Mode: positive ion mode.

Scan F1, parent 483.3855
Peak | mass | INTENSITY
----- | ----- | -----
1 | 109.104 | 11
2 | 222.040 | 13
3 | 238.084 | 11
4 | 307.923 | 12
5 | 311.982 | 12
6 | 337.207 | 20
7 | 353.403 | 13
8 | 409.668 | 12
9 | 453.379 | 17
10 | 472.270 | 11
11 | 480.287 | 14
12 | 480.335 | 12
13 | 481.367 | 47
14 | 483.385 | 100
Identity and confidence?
Losses from the precursor: CH2O to 453.379. Retention 11.9 min.

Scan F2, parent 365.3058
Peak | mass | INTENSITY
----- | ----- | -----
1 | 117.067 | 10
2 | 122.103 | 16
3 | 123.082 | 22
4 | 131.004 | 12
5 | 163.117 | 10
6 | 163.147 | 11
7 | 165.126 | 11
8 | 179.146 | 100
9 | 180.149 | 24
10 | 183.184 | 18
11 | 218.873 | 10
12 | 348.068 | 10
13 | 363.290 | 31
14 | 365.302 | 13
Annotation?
Ion formula probably C23H41O3+. Retention 13.2 min.

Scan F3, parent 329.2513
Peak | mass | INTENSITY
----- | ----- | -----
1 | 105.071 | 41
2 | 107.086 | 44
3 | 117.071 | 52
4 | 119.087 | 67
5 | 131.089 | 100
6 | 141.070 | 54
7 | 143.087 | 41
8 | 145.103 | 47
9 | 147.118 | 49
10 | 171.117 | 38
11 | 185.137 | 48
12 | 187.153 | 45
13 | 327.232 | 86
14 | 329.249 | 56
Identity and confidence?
Ion formula probably C22H33O2+. This scan alone may not settle the call. Retention 11.6 min.

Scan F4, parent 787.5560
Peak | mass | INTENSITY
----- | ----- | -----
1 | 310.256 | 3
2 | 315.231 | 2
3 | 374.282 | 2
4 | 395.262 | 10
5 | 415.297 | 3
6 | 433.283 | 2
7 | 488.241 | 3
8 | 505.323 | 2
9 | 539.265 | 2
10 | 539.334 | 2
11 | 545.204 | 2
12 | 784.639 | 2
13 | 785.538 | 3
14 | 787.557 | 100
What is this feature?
Ion formula probably C48H76NaO7+. This ion alone may not settle the call. Retention 12.8 min.

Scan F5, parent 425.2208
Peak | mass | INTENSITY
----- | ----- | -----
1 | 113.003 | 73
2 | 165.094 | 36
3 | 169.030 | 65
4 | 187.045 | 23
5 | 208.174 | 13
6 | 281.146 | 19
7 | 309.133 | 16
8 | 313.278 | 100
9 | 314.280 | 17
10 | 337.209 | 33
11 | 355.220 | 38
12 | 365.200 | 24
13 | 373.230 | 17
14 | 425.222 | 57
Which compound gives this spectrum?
Losses from the precursor: C2H4O2 to 365.200. Retention 10.9 min.

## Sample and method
Species: Homo sapiens
MS platform: maXis
Study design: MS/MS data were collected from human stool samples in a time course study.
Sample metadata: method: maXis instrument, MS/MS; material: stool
Data set: Human Stool Study from Human Stool
